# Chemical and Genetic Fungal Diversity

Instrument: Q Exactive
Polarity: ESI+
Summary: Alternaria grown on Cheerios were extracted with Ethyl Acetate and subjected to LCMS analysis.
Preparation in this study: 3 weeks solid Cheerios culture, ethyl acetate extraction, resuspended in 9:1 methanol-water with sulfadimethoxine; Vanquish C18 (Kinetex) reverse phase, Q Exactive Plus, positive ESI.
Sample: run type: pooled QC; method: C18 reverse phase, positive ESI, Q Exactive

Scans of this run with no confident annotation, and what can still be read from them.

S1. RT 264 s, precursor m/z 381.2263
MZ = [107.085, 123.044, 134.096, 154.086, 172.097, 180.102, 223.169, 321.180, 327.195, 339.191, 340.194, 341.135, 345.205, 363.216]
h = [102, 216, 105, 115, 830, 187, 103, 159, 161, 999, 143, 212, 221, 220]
C21H33O6+; most likely C21H32O6 as [M+H]+. No structure assigned. Some main peaks are unassigned, so the spectrum may be mixed.

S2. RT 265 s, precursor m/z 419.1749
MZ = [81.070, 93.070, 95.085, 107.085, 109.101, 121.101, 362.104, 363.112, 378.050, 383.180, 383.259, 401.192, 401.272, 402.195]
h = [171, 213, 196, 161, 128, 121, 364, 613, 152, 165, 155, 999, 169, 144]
Neutral losses: C4H8 to 363.112. Small ions: 121.101 C9H13+, 109.101 C8H13+, 107.085 C8H11+, 95.085 C7H11+, 93.070 C7H9+, 81.070 C6H9+.

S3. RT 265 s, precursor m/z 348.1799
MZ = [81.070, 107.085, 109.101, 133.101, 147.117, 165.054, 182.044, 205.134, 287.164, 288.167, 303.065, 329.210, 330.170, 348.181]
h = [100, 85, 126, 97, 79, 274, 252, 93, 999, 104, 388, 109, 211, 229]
C19H26NO5+; most likely C19H25NO5 as [M+H]+. No structure assigned. Confidence 0.80.
Candidates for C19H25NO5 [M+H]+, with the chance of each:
CC1C=CC2CCCCC2C1c1cc(ONCCO)c(C=O)c(=O)o1 0.05
Nigrosporapyrone B, CC1C=CC2C(O)CCCC2C1c1cc(NCCO)c(C=O)c(=O)o1 0.04
Nigrosporapyrone C, CC1C=CC2CC(O)CCC2C1c1cc(NCCO)c(C=O)c(=O)o1 0.03
something else 0.88
Peak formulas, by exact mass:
81.070 C6H9+
107.085 C8H11+
109.101 C8H13+
133.101 C10H13+
147.117 C11H15+
165.054 C9H9O3+
182.044 C8H8NO4+
287.164 C18H23O3+ (loss of CH3NO2)
330.170 C19H24NO4+ (loss of H2O)
348.181 C19H26NO5+ (precursor)

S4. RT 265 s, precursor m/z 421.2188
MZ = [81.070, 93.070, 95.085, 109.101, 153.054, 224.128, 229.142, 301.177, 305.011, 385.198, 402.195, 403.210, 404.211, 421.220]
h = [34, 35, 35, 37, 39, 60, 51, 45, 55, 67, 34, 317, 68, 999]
C21H34NaO7+; most likely C21H34O7 as [M+Na]+. No structure assigned.

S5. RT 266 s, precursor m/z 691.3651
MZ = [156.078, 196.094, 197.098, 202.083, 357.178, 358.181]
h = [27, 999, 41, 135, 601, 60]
Ion formula probably C36H52N4NaO8+. Class: Carboxylic acids and derivatives. Confidence 0.67.
Peak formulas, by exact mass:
196.094 C8H15NNaO3+
202.083 C10H13NNaO2+

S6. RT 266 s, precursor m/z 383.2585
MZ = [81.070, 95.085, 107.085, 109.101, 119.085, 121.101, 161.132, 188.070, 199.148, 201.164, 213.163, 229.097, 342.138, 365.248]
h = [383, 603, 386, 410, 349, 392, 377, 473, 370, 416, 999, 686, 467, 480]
Ion formula probably C25H35O3+. This ion alone may not settle the call. Confidence 0.82.
Peak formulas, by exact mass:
81.070 C6H9+
95.085 C7H11+
107.085 C8H11+
109.101 C8H13+
119.085 C9H11+
121.101 C9H13+
161.132 C12H17+
199.148 C15H19+
201.164 C15H21+
213.163 C16H21+
365.248 C25H33O2+ (loss of H2O)

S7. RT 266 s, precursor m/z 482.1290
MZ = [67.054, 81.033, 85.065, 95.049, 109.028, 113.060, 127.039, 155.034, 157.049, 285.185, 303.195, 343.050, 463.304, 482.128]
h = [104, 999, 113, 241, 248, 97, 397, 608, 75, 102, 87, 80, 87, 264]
Ion formula probably C21H24NO12+. Confidence 0.53.
Candidates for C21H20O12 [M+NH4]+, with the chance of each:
O=C(OC1CC(O)(C(=O)O)CC(OC(=O)c2ccc(O)c(O)c2)C1O)c1ccc(O)c(O)c1 0.09
O=C(OC1CC(O)(C(=O)O)CC(O)C1OC(=O)c1ccc(O)c(O)c1)c1ccc(O)c(O)c1 0.06
something else 0.85
Peak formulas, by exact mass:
67.054 C5H7+
81.033 C5H5O+
85.065 C5H9O+
95.049 C6H7O+
109.028 C6H5O2+
113.060 C6H9O2+
127.039 C6H7O3+
155.034 C7H7O4+
157.049 C7H9O4+
482.128 C21H24NO12+ (precursor)

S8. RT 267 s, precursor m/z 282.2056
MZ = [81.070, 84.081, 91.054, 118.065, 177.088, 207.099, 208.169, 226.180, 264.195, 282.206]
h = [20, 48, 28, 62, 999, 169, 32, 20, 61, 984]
Ion formula probably C16H28NO3+. This ion alone may not settle the call. Some main peaks are unassigned, so the spectrum may be mixed.

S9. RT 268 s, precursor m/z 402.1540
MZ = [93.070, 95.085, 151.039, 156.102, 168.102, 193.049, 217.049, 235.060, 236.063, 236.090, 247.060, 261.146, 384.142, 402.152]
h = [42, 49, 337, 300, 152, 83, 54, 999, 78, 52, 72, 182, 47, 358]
C21H24NO7+; most likely C21H23NO7 as [M+H]+. No structure assigned. Confidence 0.88.
Peak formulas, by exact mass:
93.070 C7H9+
95.085 C7H11+
151.039 C8H7O3+
156.102 C8H14NO2+
168.102 C9H14NO2+
193.049 C10H9O4+
217.049 C12H9O4+
235.060 C12H11O5+
247.060 C13H11O5+
384.142 C21H22NO6+ (loss of H2O)
402.152 C21H24NO7+ (precursor)

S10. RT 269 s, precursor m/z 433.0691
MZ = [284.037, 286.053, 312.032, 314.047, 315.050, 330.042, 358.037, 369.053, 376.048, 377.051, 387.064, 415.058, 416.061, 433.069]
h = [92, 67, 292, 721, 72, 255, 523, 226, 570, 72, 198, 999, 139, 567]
Likely iron adduct ion: FeC18H21N2O7+. Confidence 0.57.

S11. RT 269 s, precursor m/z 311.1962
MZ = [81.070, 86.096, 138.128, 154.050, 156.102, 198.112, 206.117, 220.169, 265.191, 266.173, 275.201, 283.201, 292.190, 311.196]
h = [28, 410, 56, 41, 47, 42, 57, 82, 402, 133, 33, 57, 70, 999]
C16H27N2O4+; most likely C16H26N2O4 as [M+H]+. No structure assigned. Confidence 0.81.
Peak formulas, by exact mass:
81.070 C6H9+
86.096 C5H12N+
138.128 C9H16N+
154.050 C7H8NO3+
156.102 C8H14NO2+
198.112 C10H16NO3+
206.117 C12H16NO2+
220.169 C14H22NO+ (loss of C2H5NO3)
265.191 C15H25N2O2+ (loss of CH2O2)
283.201 C15H27N2O3+ (loss of CO)
311.196 C16H27N2O4+ (precursor)

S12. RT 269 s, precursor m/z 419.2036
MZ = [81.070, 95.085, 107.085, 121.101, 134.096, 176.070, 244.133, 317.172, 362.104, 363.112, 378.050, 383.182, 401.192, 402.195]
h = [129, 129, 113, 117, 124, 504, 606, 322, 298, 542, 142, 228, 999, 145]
C21H32NaO7+; most likely C21H32O7 as [M+Na]+. No structure assigned.

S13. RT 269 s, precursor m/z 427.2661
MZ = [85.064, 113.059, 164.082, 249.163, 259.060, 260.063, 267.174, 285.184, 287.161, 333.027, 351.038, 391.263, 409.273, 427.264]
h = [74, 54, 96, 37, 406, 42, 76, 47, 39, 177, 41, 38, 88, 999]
Small ions: 113.059 C6H9O2+.

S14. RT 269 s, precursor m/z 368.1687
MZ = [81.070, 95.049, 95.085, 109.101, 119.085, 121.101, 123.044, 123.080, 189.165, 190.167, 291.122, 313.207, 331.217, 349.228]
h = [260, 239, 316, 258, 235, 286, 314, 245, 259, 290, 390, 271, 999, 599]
C18H26NO7+; most likely C18H22O7 as [M+NH4]+. No structure assigned. A better scan would help confirm this. Confidence 0.84.
Candidates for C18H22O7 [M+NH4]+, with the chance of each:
CC(=O)OC1CCCC(C)OC(=O)Cc2cc(O)cc(O)c2C(=O)C1 (in silico) 0.12
Alterchromanone A, CC(=O)OC(C)CCCC1CC(=O)c2c(CC(=O)O)cc(O)cc2O1 0.05
something else 0.83
Peak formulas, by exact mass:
81.070 C6H9+
95.049 C6H7O+
95.085 C7H11+
109.101 C8H13+
119.085 C9H11+
121.101 C9H13+
123.044 C7H7O2+
123.080 C8H11O+
291.122 C16H19O5+ (loss of C2H7NO2)

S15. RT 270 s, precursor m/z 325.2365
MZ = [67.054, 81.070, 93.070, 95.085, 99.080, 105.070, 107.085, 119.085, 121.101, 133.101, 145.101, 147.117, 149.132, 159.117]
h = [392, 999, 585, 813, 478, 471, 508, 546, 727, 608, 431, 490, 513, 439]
C19H33O4+; most likely C19H32O4 as [M+H]+. No structure assigned. Confidence 0.87.
Peak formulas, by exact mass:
67.054 C5H7+
81.070 C6H9+
93.070 C7H9+
95.085 C7H11+
99.080 C6H11O+
105.070 C8H9+
107.085 C8H11+
119.085 C9H11+
121.101 C9H13+
133.101 C10H13+
145.101 C11H13+
147.117 C11H15+
149.132 C11H17+
159.117 C12H15+
